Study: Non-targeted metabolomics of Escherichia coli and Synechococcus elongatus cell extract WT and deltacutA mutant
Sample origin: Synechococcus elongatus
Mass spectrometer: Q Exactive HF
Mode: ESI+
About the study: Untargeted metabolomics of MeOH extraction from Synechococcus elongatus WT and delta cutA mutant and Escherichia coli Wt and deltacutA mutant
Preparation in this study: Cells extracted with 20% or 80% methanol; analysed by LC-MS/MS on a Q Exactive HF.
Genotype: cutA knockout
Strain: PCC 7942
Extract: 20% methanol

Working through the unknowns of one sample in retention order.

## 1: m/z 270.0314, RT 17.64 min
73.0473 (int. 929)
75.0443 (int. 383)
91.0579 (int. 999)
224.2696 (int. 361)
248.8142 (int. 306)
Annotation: Likely siloxane background ion. This scan alone may not settle the call.

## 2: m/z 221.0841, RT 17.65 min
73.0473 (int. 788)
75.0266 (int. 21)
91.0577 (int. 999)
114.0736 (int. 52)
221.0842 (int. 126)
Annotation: Likely metal adduct ion.

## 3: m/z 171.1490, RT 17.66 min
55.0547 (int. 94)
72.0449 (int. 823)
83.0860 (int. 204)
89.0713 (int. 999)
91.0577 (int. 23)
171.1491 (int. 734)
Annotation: Peaks explained: 89.0713 C3H9N2O+, 83.0860 C6H11+, 72.0449 C3H6NO+. C9H19N2O+; most likely C9H18N2O as [M+H]+. No structure assigned.
Structure candidates for C9H18N2O [M+H]+, most likely first: 3-Cyclohexyl-1,1-dimethylurea, CN(C)C(=O)NC1CCCCC1, p=0.28; something else, p=0.72

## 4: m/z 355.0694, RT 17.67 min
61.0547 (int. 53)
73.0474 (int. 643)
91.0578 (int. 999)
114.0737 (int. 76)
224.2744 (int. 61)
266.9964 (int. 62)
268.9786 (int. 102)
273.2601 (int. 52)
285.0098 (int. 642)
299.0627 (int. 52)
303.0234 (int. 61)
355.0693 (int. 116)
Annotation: Likely siloxane background ion.

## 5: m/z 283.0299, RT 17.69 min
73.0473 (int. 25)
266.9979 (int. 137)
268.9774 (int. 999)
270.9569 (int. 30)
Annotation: Likely inorganic or metal-containing ion.

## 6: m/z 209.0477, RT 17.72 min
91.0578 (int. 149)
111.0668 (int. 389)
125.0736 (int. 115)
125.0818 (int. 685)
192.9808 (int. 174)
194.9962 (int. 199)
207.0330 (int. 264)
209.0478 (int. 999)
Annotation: Small ions: 111.0668 C4H7N4+. Formula: undetermined. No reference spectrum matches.

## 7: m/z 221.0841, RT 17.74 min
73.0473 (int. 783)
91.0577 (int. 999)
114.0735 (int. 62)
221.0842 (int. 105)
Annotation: Likely metal adduct ion.

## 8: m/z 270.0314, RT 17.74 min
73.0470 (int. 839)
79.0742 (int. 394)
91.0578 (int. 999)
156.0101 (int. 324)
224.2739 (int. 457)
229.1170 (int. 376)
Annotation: Likely siloxane background ion. This scan alone may not settle the call.

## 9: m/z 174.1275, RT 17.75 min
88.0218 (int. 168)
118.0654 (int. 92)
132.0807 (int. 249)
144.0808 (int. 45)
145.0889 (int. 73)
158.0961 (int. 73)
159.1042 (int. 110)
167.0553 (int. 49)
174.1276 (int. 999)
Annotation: Mass differences fit C3H6 to 132.0807, C4H8 to 118.0654. [M+H]+ of C12H15N, probably 2,2,4-Trimethyl-1,2-dihydroquinoline, CC1=CC(C)(C)Nc2ccccc21.
Structure candidates for C12H15N [M+H]+, most likely first: 2,2,4-Trimethyl-1,2-dihydroquinoline, CC1=CC(C)(C)Nc2ccccc21, p=0.83; something else, p=0.17

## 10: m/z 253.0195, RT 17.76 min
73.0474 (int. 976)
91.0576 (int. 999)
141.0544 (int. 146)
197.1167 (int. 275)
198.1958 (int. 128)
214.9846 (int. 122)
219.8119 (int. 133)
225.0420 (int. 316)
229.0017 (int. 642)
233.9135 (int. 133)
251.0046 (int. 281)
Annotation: Probably not a sample metabolite as such: iron adduct ion, FeC7H17O4S+.

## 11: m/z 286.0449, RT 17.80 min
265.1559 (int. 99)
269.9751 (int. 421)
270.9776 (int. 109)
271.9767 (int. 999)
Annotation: Likely inorganic or metal-containing ion. This scan alone may not settle the call.

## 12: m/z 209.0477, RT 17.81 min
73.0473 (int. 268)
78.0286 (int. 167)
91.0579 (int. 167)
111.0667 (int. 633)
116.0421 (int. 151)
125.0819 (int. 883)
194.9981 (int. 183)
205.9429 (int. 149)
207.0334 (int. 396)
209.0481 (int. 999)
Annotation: Small ions: 111.0667 C4H7N4+. Formula: undetermined. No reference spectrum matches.

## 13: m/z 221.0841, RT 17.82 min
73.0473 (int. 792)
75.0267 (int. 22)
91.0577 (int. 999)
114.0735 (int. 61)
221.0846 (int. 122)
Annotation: Likely metal adduct ion.

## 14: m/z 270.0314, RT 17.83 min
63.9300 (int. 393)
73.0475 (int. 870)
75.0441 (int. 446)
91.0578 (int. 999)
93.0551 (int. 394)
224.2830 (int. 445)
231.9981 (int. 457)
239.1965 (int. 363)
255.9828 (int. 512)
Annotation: Probably not a sample metabolite as such: aluminium adduct ion, AlC7H14NO6Cl+. This scan alone may not settle the call.

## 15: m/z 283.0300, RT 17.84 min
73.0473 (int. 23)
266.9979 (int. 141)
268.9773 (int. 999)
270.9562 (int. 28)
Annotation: Likely inorganic or metal-containing ion.
